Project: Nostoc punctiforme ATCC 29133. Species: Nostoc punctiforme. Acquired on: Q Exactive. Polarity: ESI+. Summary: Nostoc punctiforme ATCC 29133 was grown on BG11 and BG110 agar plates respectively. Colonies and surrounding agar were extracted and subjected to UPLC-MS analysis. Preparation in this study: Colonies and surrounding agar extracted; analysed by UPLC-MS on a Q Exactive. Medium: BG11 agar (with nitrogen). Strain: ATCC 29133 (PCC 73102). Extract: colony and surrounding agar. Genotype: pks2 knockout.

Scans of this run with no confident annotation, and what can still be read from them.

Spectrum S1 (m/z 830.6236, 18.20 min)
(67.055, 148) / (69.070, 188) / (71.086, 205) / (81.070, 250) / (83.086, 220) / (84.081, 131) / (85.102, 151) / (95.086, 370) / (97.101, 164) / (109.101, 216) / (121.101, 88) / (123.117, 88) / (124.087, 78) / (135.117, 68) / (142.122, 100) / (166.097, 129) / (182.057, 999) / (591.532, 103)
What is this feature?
By mass alone: 124.087 C6H10N3+, 123.117 C9H15+, 121.101 C9H13+, 109.101 C8H13+, 97.101 C7H13+, 95.086 C7H11+, 85.102 C6H13+, 84.081 C5H10N+, 83.086 C6H11+, 81.070 C6H9+, 71.086 C5H11+, 69.070 C5H9+, 67.055 C5H7+.

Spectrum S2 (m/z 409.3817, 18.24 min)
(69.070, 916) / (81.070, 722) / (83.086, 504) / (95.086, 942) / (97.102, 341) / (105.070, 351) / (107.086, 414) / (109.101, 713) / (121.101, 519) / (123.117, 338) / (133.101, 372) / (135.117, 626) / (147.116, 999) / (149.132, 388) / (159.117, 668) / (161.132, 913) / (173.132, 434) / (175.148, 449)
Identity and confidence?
By mass alone: 123.117 C9H15+, 121.101 C9H13+, 109.101 C8H13+, 107.086 C8H11+, 105.070 C8H9+, 97.102 C7H13+, 95.086 C7H11+, 83.086 C6H11+, 81.070 C6H9+, 69.070 C5H9+.

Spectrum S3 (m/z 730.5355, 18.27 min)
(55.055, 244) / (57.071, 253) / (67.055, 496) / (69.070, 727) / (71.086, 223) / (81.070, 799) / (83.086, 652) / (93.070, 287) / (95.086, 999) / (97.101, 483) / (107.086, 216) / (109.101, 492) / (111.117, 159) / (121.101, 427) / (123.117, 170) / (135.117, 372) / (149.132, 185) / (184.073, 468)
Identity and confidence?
By mass alone: 123.117 C9H15+, 121.101 C9H13+, 111.117 C8H15+, 109.101 C8H13+, 107.086 C8H11+, 97.101 C7H13+, 95.086 C7H11+, 93.070 C7H9+, 83.086 C6H11+, 81.070 C6H9+, 71.086 C5H11+, 69.070 C5H9+, 67.055 C5H7+.

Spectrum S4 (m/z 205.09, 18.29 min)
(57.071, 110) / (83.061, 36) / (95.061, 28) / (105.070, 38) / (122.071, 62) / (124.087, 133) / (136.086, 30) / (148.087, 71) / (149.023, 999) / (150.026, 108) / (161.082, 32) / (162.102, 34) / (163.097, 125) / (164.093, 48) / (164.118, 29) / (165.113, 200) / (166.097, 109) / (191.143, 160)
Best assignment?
No annotation.

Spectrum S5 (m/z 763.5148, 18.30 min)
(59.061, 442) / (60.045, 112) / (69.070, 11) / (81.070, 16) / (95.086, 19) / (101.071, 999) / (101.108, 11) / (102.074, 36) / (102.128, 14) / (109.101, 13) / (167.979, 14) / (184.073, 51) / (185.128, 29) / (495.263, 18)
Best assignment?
By mass alone: 101.071 C4H9N2O+, 60.045 C2H6NO+, 59.061 C2H7N2+.

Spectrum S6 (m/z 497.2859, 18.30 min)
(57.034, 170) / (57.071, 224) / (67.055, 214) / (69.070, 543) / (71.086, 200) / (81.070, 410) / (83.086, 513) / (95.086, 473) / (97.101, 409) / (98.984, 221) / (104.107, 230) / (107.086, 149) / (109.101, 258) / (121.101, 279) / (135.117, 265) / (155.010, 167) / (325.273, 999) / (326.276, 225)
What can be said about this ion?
By mass alone: 121.101 C9H13+, 109.101 C8H13+, 107.086 C8H11+, 104.107 C5H14NO+, 97.101 C7H13+, 95.086 C7H11+, 83.086 C6H11+, 81.070 C6H9+, 71.086 C5H11+, 69.070 C5H9+, 67.055 C5H7+, 57.071 C4H9+.

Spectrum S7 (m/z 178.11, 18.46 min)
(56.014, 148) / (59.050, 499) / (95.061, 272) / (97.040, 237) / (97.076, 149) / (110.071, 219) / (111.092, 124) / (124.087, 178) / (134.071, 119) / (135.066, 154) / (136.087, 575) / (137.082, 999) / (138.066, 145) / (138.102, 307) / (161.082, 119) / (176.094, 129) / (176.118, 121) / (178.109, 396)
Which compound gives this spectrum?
By mass alone: 161.082 C7H13O4+, 135.066 C5H11O4+, 134.071 C7H8N3+, 124.087 C6H10N3+, 111.092 C6H11N2+, 110.071 C5H8N3+, 97.076 C5H9N2+, 95.061 C5H7N2+, 59.050 C3H7O+.

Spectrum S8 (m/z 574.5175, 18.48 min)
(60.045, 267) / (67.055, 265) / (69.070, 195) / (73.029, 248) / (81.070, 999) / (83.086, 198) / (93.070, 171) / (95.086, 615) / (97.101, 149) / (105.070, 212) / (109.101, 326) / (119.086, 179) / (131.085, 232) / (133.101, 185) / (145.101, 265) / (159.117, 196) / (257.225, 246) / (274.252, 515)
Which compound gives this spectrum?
By mass alone: 131.085 C10H11+, 119.086 C9H11+, 109.101 C8H13+, 105.070 C8H9+, 97.101 C7H13+, 95.086 C7H11+, 93.070 C7H9+, 83.086 C6H11+, 81.070 C6H9+, 73.029 C3H5O2+, 69.070 C5H9+, 67.055 C5H7+, 60.045 C2H6NO+.
